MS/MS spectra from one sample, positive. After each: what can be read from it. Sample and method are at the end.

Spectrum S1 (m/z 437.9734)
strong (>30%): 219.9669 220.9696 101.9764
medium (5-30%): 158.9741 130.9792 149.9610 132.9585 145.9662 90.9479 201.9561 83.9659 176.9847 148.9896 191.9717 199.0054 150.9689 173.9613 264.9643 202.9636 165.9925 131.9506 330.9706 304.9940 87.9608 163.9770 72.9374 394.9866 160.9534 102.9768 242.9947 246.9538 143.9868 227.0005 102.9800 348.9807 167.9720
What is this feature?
Likely inorganic or metal-containing ion. Retention time: 2.8 min.

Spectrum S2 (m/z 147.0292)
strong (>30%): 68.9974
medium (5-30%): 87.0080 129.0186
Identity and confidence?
[M+H]+ of C5H6O5, probably Acetonedicarboxylic acid, O=C(O)CC(=O)CC(=O)O. Retention time: 2.9 min.
Structure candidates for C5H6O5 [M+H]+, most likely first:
Acetonedicarboxylic acid, O=C(O)CC(=O)CC(=O)O (79%)
not listed (21%)
Annotated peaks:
129.0186 = C5H5O4+ loss of H2O
87.0080 = C3H3O3+ loss of C2H4O2
68.9974 = C3HO2+ loss of C2H6O3

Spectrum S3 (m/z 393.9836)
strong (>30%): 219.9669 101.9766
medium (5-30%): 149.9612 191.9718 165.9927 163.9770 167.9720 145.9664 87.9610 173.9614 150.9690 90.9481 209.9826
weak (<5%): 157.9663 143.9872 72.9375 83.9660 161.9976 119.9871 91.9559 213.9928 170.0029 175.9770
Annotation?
Likely inorganic or metal-containing ion. Retention time: 2.9 min.

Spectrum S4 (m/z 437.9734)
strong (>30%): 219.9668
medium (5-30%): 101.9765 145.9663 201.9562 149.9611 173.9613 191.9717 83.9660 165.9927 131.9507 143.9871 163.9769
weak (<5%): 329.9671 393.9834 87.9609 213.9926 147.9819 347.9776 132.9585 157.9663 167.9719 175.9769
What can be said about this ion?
Likely inorganic or metal-containing ion. Retention time: 2.9 min.

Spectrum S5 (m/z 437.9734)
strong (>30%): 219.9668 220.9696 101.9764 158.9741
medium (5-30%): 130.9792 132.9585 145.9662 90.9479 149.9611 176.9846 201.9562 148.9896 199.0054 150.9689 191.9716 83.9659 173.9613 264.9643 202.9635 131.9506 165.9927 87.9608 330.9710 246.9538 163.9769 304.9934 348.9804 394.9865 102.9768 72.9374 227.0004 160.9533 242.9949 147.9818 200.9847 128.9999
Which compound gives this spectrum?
Likely inorganic or metal-containing ion. Retention time: 2.9 min.

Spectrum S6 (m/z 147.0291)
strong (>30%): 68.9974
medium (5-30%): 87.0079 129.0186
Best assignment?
[M+H]+ of C5H6O5, probably Acetonedicarboxylic acid, O=C(O)CC(=O)CC(=O)O. Retention time: 2.9 min.
Structure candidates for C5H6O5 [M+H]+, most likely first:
Acetonedicarboxylic acid, O=C(O)CC(=O)CC(=O)O (79%)
not listed (21%)
Annotated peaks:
129.0186 = C5H5O4+ loss of H2O
87.0079 = C3H3O3+ loss of C2H4O2
68.9974 = C3HO2+ loss of C2H6O3

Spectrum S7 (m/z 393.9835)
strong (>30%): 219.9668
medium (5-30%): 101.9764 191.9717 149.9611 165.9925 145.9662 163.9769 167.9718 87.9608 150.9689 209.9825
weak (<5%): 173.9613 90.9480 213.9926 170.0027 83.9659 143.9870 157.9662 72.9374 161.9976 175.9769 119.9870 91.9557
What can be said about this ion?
Likely inorganic or metal-containing ion. Retention time: 2.9 min.

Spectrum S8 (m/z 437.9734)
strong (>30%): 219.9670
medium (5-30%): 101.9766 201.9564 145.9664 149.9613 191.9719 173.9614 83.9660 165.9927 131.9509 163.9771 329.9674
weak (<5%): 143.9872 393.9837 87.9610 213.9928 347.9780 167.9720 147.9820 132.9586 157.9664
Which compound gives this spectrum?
Likely inorganic or metal-containing ion. Retention time: 3.0 min.

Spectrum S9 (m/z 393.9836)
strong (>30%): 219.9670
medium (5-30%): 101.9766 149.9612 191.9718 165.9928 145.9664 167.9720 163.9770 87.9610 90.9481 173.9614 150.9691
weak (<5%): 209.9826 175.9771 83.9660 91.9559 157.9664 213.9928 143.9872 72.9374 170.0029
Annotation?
Likely inorganic or metal-containing ion. Retention time: 3.0 min.

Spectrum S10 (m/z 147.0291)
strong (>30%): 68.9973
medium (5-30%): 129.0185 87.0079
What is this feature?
[M+H]+ of C5H6O5, probably Acetonedicarboxylic acid, O=C(O)CC(=O)CC(=O)O. Retention time: 3.0 min.
Structure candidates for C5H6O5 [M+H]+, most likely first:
Acetonedicarboxylic acid, O=C(O)CC(=O)CC(=O)O (79%)
not listed (21%)
Annotated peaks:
129.0185 = C5H5O4+ loss of H2O
87.0079 = C3H3O3+ loss of C2H4O2
68.9973 = C3HO2+ loss of C2H6O3

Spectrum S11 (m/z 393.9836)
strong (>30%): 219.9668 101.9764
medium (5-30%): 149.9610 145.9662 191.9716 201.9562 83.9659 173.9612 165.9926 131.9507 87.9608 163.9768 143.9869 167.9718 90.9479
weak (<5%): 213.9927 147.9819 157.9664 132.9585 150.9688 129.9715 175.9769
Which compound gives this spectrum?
Likely inorganic or metal-containing ion. Retention time: 3.0 min.

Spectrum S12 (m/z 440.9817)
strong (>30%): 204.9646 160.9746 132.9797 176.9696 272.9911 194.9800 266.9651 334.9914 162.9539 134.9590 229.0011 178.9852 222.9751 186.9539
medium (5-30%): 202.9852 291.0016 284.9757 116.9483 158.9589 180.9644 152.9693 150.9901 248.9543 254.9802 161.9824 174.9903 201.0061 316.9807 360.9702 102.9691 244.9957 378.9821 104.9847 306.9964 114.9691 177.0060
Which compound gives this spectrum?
Likely inorganic or metal-containing ion. Retention time: 3.1 min.

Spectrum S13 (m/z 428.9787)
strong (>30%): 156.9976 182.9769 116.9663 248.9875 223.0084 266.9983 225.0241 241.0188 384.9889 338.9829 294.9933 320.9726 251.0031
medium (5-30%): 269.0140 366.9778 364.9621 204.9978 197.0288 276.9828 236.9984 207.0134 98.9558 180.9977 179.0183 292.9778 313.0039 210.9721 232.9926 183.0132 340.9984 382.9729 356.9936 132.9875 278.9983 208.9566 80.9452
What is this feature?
Precursor loses CO2 to 384.9889, CH2O2 + H2O to 364.9621. Retention time: 3.1 min.

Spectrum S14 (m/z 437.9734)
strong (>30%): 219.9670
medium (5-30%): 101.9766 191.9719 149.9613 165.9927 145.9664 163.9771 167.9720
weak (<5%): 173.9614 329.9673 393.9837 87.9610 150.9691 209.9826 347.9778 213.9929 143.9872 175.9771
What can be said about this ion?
Likely inorganic or metal-containing ion. Retention time: 3.1 min.

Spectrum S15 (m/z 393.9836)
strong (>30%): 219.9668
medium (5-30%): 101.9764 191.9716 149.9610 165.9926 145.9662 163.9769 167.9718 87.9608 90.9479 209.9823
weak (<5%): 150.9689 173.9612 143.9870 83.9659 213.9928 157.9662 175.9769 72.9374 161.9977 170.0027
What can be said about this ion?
Likely inorganic or metal-containing ion. Retention time: 3.1 min.

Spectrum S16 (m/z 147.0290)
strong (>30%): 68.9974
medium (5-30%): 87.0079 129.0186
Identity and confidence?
[M+H]+ of C5H6O5, probably Acetonedicarboxylic acid, O=C(O)CC(=O)CC(=O)O. Retention time: 3.1 min.
Structure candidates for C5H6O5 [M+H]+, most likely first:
Acetonedicarboxylic acid, O=C(O)CC(=O)CC(=O)O (79%)
not listed (21%)
Annotated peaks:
129.0186 = C5H5O4+ loss of H2O
87.0079 = C3H3O3+ loss of C2H4O2
68.9974 = C3HO2+ loss of C2H6O3

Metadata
Source: Mus musculus
Acquired on: Orbitrap ID-X
Preparation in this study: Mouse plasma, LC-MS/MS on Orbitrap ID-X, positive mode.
Method: positive mode, Orbitrap ID-X
Time: 24 h
Treatment: Bothrops atrox venom
Material: plasma
Title: Snake Metabolomics bothrops Daboia
Tags: Snake Metabolomics
